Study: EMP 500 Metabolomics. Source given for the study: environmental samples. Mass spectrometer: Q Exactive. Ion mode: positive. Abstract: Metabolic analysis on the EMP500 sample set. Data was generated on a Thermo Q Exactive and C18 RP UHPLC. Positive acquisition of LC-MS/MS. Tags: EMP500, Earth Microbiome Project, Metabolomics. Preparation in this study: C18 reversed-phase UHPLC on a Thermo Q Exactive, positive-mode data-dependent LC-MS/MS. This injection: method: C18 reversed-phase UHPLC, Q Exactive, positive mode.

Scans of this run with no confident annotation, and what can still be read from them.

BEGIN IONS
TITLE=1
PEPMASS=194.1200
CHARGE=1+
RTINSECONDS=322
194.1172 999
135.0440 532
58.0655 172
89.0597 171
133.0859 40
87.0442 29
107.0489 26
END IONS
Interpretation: Ion C11H16NO2+, likely [M+H]+ of C11H15NO2; structure open.
Candidates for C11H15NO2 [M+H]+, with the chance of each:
Butyl 4-aminobenzoate, CCCCOC(=O)c1ccc(N)cc1 0.20
pentyl pyridine-4-carboxylate, CCCCCOC(=O)c1ccncc1 0.04
other 0.76

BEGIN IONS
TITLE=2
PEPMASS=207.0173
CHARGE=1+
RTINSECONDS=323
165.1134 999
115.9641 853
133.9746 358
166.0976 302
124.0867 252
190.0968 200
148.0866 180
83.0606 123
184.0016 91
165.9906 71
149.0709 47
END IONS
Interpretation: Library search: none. No formula scored well. Small ions: 83.0606 C4H7N2+.

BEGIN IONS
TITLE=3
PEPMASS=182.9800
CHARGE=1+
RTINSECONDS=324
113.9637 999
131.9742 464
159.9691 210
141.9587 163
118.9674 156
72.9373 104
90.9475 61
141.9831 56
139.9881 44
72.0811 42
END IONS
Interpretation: Likely inorganic or metal-containing ion.

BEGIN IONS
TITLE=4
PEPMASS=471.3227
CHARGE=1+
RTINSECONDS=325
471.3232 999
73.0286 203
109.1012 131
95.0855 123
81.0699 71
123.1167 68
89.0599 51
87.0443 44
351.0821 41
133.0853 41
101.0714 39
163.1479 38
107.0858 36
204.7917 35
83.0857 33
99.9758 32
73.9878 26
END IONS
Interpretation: Ion formula probably C28H48KO3+. This ion alone may not settle the call.

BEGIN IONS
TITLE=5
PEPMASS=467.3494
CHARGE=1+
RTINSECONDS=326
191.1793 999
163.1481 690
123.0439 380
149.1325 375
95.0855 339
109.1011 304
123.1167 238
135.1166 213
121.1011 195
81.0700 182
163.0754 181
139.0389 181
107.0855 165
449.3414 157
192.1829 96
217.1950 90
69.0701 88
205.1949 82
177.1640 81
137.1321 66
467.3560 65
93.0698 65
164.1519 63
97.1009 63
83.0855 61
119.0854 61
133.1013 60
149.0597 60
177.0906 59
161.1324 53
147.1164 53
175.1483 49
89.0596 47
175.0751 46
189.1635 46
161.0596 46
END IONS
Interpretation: Ion formula probably C31H47O3+.
Candidates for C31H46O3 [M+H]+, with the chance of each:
CC(=CCC1=CC(=O)C=CC1=O)CCCC(C)C(O)CC1C(C)=CCC2C(C)(C)CCCC12C 0.13
CC1=CCC2C(C)(C)CCCC2(C)C1CC(O)C(C)CCCC1(C)C=Cc2cc(O)ccc2O1 0.05
other 0.82

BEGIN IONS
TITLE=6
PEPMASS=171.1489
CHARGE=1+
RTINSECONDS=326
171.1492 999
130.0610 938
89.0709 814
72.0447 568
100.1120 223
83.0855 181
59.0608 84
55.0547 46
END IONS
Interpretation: Ion C9H19N2O+, likely [M+H]+ of C9H18N2O; structure open.
Candidates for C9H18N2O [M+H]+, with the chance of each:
3-amino-N-cyclohexylpropanamide, NCCC(=O)NC1CCCCC1 0.21
3-amino-N-(1-methylcyclopentyl)propanamide, CC1(NC(=O)CCN)CCCC1 0.05
2-amino-N-cyclohexylpropanamide, CC(N)C(=O)NC1CCCCC1 0.03
3-Cyclohexyl-1,1-dimethylurea, CN(C)C(=O)NC1CCCCC1 0.03
other 0.68

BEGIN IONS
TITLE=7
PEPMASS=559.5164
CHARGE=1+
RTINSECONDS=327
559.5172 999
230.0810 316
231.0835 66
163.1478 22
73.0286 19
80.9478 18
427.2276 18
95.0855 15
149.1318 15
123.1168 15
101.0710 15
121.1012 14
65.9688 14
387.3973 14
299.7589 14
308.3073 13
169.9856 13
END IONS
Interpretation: Composition C34H68N2NaO2+; not identified further. This ion alone may not settle the call.

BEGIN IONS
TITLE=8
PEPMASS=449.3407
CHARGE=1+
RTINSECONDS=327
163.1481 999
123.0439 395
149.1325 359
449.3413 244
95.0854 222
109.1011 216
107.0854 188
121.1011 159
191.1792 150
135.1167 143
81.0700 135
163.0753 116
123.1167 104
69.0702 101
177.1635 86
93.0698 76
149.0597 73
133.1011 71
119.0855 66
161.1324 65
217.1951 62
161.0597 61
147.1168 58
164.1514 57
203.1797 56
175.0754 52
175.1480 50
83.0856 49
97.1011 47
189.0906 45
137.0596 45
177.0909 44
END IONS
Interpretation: Ion formula probably C31H45O2+. Class: Prenol lipids.

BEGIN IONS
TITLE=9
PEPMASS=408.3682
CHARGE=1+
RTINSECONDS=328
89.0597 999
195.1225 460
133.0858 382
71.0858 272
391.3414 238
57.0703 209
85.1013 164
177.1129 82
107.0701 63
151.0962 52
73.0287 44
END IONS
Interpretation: Tentatively 2-[2-[2-(2-tetradecoxyethoxy)ethoxy]ethoxy]ethanol, CCCCCCCCCCCCCCOCCOCCOCCOCCO or a related isomer (C22H46O5, [M+NH4]+). Class: Organooxygen compounds.
Candidates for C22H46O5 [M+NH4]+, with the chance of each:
2-[2-[2-(2-tetradecoxyethoxy)ethoxy]ethoxy]ethanol, CCCCCCCCCCCCCCOCCOCCOCCOCCO 0.69
other 0.31

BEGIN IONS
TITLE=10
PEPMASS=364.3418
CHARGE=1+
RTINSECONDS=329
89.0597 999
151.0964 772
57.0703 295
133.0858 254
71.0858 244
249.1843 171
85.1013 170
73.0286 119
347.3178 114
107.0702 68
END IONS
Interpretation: Tentatively 2-[2-(2-tetradecoxyethoxy)ethoxy]ethanol, CCCCCCCCCCCCCCOCCOCCOCCO or a related isomer (C20H42O4, [M+NH4]+). Class: Organooxygen compounds.
Candidates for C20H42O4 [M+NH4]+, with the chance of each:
2-[2-(2-tetradecoxyethoxy)ethoxy]ethanol, CCCCCCCCCCCCCCOCCOCCOCCO 0.59
other 0.41

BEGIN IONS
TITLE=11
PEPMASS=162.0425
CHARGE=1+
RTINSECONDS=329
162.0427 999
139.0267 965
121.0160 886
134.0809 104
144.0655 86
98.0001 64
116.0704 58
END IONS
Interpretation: Likely calcium adduct ion: CaC2H10N4O2+.

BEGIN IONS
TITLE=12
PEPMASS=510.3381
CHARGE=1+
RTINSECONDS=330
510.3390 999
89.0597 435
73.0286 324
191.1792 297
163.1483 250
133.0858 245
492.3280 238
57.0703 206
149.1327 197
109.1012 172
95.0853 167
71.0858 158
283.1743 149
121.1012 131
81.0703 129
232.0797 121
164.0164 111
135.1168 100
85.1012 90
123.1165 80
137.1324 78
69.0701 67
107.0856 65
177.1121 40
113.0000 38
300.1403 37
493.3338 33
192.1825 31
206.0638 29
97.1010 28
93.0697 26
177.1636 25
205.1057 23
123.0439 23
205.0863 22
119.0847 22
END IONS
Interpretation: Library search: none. Formula candidates: C26H49NNaO7+, score 0.35. Precursor loses H2O to 492.3280. Small ions: 163.1483 C12H19+, 89.0597 C4H9O2+, 73.0286 C3H5O2+.

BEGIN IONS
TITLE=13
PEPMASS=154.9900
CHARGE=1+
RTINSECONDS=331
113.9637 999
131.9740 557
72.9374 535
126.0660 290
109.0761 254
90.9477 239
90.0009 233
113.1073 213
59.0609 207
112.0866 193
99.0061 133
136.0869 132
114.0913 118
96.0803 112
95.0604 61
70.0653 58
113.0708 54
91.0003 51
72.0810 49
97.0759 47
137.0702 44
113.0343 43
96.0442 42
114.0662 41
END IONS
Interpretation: Likely iron adduct ion: FeC4H7N2O+.

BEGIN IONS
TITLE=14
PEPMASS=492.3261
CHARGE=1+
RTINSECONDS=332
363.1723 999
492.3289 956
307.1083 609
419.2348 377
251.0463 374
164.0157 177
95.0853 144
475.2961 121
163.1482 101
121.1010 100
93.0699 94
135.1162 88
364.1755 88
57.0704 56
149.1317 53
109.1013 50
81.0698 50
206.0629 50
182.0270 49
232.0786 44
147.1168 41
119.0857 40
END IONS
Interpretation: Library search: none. No formula scored well. Small ions: 163.1482 C12H19+, 121.1010 C9H13+, 95.0853 C7H11+.

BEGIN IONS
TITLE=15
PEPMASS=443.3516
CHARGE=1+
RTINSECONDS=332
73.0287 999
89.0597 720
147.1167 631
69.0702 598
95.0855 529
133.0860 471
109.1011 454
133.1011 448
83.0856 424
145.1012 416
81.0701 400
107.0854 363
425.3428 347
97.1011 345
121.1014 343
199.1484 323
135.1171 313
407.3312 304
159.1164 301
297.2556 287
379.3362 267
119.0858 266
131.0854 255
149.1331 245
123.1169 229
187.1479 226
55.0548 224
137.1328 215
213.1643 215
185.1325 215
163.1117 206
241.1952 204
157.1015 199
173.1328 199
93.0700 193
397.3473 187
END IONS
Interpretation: Composition C29H47O3+; not identified further. This scan alone may not settle the call.
